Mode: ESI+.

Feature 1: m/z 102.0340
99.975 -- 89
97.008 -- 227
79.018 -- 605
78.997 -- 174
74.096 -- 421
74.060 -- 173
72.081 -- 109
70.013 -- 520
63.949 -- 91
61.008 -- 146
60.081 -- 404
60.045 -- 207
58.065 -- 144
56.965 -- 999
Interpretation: No formula scored well. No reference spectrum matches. The spectrum may be mixed. Retention time: 14.3 min. Energy setting: 30.

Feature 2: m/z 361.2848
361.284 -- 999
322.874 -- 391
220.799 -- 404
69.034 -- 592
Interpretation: Composition C22H37N2O2+; not identified further. A better scan would help confirm this. The spectrum may be mixed. Retention time: 14.4 min. Energy setting: 30.

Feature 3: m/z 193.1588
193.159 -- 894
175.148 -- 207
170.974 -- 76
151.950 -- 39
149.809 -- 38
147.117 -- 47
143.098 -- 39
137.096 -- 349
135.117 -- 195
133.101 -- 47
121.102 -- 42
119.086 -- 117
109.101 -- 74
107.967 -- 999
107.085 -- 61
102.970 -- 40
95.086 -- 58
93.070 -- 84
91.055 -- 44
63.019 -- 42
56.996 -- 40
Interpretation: Neutral losses: C4H8 to 137.096. Assigned ions: 175.148 C13H19+, 137.096 C9H13O+, 135.117 C10H15+, 119.086 C9H11+. Likely formula C13H20O ([M+H]+, ion C13H21O+). The spectrum may be mixed. Retention time: 14.4 min. Energy setting: 30.

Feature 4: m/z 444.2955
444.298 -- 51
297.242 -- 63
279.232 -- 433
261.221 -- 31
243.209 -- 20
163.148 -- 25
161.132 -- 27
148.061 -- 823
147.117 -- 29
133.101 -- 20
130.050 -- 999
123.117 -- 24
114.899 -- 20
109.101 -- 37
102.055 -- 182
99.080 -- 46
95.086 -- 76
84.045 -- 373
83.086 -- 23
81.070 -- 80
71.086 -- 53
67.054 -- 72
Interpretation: Tentatively 2-(17-carboxyheptadecanoylamino)pentanedioic acid, O=C(O)CCCCCCCCCCCCCCCCC(=O)NC(CCC(=O)O)C(=O)O or a related isomer (C23H41NO7, [M+H]+). Class: Carboxylic acids and derivatives. Confidence 0.52. Retention time: 14.3 min. Energy setting: 30.
Structure candidates for C23H41NO7 [M+H]+, most likely first: 2-(17-carboxyheptadecanoylamino)pentanedioic acid, O=C(O)CCCCCCCCCCCCCCCCC(=O)NC(CCC(=O)O)C(=O)O, p=0.17; O=C(O)CCC(NC(=O)CCCCCCCC1OC1CCCCCCCCO)C(=O)O (in silico), p=0.05; CCCCCCC(O)CC1OC1CCCCCCCC(=O)NC(CCC(=O)O)C(=O)O (in silico), p=0.04; other, p=0.74

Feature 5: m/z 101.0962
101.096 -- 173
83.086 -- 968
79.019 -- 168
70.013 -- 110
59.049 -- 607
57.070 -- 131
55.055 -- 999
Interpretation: Neutral losses: H2O to 83.086, C3H6 to 59.049, C2H6O to 55.055. Assigned ions: 83.086 C6H11+, 59.049 C3H7O+, 57.070 C4H9+, 55.055 C4H7+. Likely formula C6H12O ([M+H]+, ion C6H13O+). Confidence 0.88. Retention time: 14.4 min. Energy setting: 30.
Structure candidates for C6H12O [M+H]+, most likely first: Ethyl isopropyl ketone, CCC(=O)C(C)C, p=0.12; Methyl isobutyl ketone, CC(=O)CC(C)C, p=0.03; other, p=0.85

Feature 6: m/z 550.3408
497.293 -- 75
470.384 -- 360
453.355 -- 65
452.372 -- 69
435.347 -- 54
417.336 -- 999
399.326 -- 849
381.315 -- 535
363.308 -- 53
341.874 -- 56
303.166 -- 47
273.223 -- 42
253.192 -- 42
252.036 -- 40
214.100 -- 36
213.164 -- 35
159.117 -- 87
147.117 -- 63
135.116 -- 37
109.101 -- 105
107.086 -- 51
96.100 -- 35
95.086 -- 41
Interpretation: Neutral losses: SO3 to 470.384. Assigned ions: 470.384 C27H52NO5+, 159.117 C12H15+, 109.101 C8H13+. Composition C27H52NO8S+; not identified further. Retention time: 14.4 min. Energy setting: 30.

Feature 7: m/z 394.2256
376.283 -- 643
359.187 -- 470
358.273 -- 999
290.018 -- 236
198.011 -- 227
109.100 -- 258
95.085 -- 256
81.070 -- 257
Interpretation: Composition C18H36NO6S+; not identified further. A better scan would help confirm this. Retention time: 14.3 min. Energy setting: 30.

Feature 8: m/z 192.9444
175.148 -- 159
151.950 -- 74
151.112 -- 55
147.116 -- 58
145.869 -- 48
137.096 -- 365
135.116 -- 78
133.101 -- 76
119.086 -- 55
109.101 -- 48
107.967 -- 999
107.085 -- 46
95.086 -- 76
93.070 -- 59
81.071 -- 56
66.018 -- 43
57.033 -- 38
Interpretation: No formula scored well. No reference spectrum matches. Retention time: 14.4 min. Energy setting: 30.

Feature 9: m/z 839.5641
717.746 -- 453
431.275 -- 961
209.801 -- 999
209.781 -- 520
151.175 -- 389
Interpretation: Tentative composition C48H80NaO10+. Much of the strong signal is not assigned to this ion. Retention time: 14.3 min. Energy setting: 30.

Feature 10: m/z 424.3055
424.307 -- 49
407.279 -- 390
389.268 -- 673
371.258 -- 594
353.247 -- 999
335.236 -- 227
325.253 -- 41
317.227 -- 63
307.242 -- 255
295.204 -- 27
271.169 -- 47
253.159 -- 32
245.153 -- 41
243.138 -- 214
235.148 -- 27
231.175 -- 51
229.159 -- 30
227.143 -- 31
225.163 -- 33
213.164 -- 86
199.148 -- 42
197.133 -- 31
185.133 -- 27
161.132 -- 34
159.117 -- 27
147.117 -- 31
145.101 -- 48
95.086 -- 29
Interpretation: Neutral losses: NH3 to 407.279, H2O + NH3 to 389.268. Peaks explained: 389.268 C24H37O4+, 353.247 C24H33O2+. Tentatively 7-Ketodeoxycholic acid, CC(CCC(=O)O)C1CCC2C3C(=O)CC4CC(O)CCC4(C)C3CC(O)C12C (C24H38O5, [M+NH4]+). Confidence 0.61. Retention time: 14.3 min. Energy setting: 30.
Structure candidates for C24H38O5 [M+NH4]+, most likely first: 7-Ketodeoxycholic acid, CC(CCC(=O)O)C1CCC2C3C(=O)CC4CC(O)CCC4(C)C3CC(O)C12C, p=0.61; other, p=0.39

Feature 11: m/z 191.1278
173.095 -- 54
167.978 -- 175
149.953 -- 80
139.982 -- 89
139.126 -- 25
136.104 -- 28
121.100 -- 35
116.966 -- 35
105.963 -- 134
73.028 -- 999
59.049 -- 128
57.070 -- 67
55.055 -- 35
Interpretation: Assigned ions: 73.028 C3H5O2+, 59.049 C3H7O+, 57.070 C4H9+. Likely formula C9H18O4 ([M+H]+, ion C9H19O4+). Confidence 0.74. Retention time: 14.3 min. Energy setting: 30.
Structure candidates for C9H18O4 [M+H]+, most likely first: 2-(2-butoxyethoxy)ethyl formate, CCCCOCCOCCOC=O, p=0.13; other, p=0.87

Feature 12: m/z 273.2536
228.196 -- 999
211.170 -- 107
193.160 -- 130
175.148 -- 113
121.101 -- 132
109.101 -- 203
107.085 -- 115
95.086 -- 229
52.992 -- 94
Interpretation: Neutral losses: C2H7N to 228.196. Tentative composition C15H33N2O2+. A better scan would help confirm this. Confidence 0.72. Retention time: 14.4 min. Energy setting: 30.

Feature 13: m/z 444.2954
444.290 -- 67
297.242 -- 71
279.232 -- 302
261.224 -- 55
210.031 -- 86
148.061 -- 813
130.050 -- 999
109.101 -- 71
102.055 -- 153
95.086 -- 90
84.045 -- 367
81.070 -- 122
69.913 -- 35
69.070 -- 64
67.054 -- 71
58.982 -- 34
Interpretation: Tentatively 2-(17-carboxyheptadecanoylamino)pentanedioic acid, O=C(O)CCCCCCCCCCCCCCCCC(=O)NC(CCC(=O)O)C(=O)O or a related isomer (C23H41NO7, [M+H]+). Confidence 0.52. Retention time: 14.4 min. Energy setting: 30.
Structure candidates for C23H41NO7 [M+H]+, most likely first: 2-(17-carboxyheptadecanoylamino)pentanedioic acid, O=C(O)CCCCCCCCCCCCCCCCC(=O)NC(CCC(=O)O)C(=O)O, p=0.17; O=C(O)CCC(NC(=O)CCCCCCCC1OC1CCCCCCCCO)C(=O)O (in silico), p=0.05; CCCCCCC(O)CC1OC1CCCCCCCC(=O)NC(CCC(=O)O)C(=O)O (in silico), p=0.04; other, p=0.74

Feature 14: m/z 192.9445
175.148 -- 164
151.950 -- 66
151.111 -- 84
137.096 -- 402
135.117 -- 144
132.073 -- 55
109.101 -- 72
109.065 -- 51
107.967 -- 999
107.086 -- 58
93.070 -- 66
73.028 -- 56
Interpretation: No formula scored well. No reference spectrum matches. The spectrum may be mixed. Retention time: 14.3 min. Energy setting: 30.

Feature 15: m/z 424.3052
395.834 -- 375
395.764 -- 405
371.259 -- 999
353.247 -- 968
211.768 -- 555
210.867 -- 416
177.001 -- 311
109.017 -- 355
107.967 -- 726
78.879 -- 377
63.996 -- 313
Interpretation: Fragment formulas: 371.259 C24H35O3+, 353.247 C24H33O2+. Tentatively 3-alpha-7-beta-12-keto, CC(CCC(=O)O)C1CCC2C3C(O)CC4CC(O)CCC4(C)C3CC(=O)C12C (C24H38O5, [M+NH4]+). Much of the strong signal is not assigned to this ion. Retention time: 14.4 min. Energy setting: 30.

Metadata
MS platform: Thermo Q Exactive Orbitrap
Preparation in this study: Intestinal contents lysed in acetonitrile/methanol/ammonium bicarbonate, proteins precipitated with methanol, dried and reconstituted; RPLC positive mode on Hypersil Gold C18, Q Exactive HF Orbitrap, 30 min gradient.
Run type: pooled QC
This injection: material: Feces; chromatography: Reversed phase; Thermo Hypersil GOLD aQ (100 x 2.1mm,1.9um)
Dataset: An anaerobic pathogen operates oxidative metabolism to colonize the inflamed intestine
